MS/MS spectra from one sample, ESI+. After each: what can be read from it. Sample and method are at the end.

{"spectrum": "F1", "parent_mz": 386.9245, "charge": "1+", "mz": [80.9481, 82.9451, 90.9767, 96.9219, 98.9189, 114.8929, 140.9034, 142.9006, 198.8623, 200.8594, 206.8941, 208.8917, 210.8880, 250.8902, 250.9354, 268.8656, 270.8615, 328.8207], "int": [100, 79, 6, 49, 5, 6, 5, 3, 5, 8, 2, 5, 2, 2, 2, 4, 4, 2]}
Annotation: Likely inorganic or metal-containing ion. Confidence 0.80. It comes off at 37 s.

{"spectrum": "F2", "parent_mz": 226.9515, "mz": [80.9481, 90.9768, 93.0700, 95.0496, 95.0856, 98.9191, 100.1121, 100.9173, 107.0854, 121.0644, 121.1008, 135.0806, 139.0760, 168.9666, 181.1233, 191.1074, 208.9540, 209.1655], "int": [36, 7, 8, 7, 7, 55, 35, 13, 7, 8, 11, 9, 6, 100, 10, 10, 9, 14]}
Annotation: Likely inorganic or metal-containing ion. A better scan would help confirm this. Confidence 0.78. It comes off at 37 s.

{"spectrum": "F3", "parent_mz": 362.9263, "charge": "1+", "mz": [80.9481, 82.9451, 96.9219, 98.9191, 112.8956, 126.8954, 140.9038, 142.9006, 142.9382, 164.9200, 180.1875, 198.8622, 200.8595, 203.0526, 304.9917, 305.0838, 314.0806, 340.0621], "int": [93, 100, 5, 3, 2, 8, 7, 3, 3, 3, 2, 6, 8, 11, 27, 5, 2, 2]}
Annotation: Likely inorganic or metal-containing ion. Confidence 0.80. It comes off at 38 s.

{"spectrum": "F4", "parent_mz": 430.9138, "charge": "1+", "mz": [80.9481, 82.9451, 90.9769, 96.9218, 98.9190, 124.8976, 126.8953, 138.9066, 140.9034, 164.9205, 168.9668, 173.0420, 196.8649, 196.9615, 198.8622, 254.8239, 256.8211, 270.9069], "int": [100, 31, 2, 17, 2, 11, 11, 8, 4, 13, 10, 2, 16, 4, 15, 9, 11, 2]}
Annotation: Likely inorganic or metal-containing ion. Confidence 0.80. It comes off at 38 s.

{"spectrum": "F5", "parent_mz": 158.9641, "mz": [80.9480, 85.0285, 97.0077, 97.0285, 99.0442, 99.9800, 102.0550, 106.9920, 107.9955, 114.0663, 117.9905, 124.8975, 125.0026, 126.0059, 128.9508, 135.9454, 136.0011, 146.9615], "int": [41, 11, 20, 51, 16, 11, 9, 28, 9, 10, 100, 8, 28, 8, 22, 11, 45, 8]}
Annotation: Likely inorganic or metal-containing ion. A better scan would help confirm this. Confidence 0.78. It comes off at 38 s.

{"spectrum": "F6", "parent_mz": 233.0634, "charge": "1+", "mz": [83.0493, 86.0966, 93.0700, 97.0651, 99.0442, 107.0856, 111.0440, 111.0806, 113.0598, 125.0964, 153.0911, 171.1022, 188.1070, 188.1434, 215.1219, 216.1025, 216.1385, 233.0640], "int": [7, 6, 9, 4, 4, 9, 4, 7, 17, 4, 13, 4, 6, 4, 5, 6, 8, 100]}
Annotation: Fragments with one fitting formula: 107.0856 C8H11+, 93.0700 C7H9+, 83.0493 C5H7O+. It comes off at 39 s.

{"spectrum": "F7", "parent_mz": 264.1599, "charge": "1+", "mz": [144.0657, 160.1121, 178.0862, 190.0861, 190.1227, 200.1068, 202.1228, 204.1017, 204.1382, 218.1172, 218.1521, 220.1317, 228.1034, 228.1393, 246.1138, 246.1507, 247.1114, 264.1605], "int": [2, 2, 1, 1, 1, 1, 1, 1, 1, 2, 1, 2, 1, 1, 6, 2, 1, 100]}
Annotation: The ion is C15H22NO3+. Confidence 0.95. It comes off at 40 s.
Peak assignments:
144.0657 C6H10NO3+
160.1121 C11H14N+
178.0862 C10H12NO2+
190.0861 C11H12NO2+
190.1227 C12H16NO+
200.1068 C13H14NO+
202.1228 C13H16NO+
204.1017 C12H14NO2+
204.1382 C13H18NO+
218.1172 C13H16NO2+
228.1393 C15H18NO+
264.1605 precursor

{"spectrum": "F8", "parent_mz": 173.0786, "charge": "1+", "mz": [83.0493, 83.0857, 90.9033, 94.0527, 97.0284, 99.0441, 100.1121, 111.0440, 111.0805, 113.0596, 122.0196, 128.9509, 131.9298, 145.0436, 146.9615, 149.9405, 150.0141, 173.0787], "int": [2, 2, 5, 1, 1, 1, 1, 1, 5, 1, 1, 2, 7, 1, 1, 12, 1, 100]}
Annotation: Likely inorganic or metal-containing ion. A better scan would help confirm this. Confidence 0.78. It comes off at 42 s.

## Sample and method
Source given for the study: environmental samples
Instrument: Q Exactive
Study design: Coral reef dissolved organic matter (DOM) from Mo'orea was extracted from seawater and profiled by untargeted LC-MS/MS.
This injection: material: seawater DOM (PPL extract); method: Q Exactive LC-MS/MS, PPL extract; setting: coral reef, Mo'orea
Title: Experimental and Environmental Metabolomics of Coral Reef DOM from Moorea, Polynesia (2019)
